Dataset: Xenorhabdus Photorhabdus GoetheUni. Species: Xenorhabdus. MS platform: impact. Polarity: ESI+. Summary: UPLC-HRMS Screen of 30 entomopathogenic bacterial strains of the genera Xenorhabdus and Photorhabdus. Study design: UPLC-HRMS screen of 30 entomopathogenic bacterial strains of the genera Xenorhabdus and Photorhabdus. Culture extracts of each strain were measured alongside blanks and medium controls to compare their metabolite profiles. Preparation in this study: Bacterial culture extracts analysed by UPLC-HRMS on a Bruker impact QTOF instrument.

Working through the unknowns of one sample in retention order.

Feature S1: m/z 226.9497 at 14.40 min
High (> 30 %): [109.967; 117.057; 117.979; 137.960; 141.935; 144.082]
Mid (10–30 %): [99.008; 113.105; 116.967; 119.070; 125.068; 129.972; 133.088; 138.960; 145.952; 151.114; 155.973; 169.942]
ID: No confident formula. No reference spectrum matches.

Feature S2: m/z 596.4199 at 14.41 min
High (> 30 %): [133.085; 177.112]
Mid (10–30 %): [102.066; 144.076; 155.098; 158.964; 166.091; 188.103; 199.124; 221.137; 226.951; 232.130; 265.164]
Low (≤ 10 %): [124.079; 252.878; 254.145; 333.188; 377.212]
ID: No confident formula. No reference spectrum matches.

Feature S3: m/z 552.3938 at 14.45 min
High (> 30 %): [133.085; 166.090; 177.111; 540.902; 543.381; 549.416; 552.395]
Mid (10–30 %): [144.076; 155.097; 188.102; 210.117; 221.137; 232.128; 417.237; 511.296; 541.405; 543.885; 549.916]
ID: No confident formula. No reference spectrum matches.

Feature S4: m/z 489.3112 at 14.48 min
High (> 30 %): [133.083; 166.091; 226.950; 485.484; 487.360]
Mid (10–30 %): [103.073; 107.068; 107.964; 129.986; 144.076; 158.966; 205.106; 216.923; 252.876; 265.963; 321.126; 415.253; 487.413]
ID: Best ion formula, uncertain: C29H46O4P+. A better scan would help confirm this. Much of the strong signal is not assigned to this ion.

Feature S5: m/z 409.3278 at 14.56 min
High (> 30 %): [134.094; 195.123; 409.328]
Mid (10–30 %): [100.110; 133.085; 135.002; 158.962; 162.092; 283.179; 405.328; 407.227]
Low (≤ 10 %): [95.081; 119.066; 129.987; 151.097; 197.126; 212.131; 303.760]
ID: Best ion formula, uncertain: C23H46NaO4+. Another ion of the same compound would help confirm this.

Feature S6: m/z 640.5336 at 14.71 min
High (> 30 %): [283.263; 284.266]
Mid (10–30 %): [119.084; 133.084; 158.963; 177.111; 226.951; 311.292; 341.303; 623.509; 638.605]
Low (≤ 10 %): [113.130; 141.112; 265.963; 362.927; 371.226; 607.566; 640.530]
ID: Tentatively CCCCCCCCCCCCCCCCCCOCCOCCOCCOCCOCCOCCOCCOCCO or a related isomer (C34H70O9, [M+NH4]+). Likely class: Organooxygen compounds. A better scan would help confirm this.
Possible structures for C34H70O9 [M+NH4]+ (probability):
CCCCCCCCCCCCCCCCCCOCCOCCOCCOCCOCCOCCOCCOCCO, p=0.31
something else, p=0.69
Annotated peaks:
113.130 C8H17+
119.084 C9H11+
283.263 C18H35O2+
311.292 C20H39O2+
341.303 C21H41O3+
371.226 C16H35O9+
623.509 C34H71O9+ (NH3 lost)
640.530 C34H74NO9+ precursor

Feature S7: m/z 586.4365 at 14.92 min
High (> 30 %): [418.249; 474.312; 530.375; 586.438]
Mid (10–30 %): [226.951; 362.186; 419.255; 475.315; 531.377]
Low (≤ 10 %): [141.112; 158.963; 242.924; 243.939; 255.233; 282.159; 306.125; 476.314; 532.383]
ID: Likely formula C36H60NO3P ([M+H]+, ion C36H61NO3P+). Likely class: Benzene and substituted derivatives.
Possible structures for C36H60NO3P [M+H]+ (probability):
CCCCN(CCCC)P(=O)(Oc1ccc(C(C)(C)C)cc1C(C)(C)C)Oc1ccc(C(C)(C)C)cc1C(C)(C)C (in silico), p=0.11
CC(C)(C)c1cc(C(C)(C)C)c(OP(N)(=O)Oc2c(C(C)(C)C)cc(C(C)(C)C)cc2C(C)(C)C)c(C(C)(C)C)c1 (in silico), p=0.03
something else, p=0.86
Annotated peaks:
362.186 C20H29NO3P+
418.249 C24H37NO3P+
474.312 C28H45NO3P+
530.375 C32H53NO3P+ (C4H8 lost)
586.438 C36H61NO3P+ precursor

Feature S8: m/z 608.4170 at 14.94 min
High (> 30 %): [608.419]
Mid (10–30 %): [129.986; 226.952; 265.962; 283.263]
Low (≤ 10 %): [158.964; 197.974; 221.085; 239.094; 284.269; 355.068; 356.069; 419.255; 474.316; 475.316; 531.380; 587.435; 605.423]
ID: Best ion formula, uncertain: C36H60NNaO3P+. Another ion of the same compound would help confirm this.
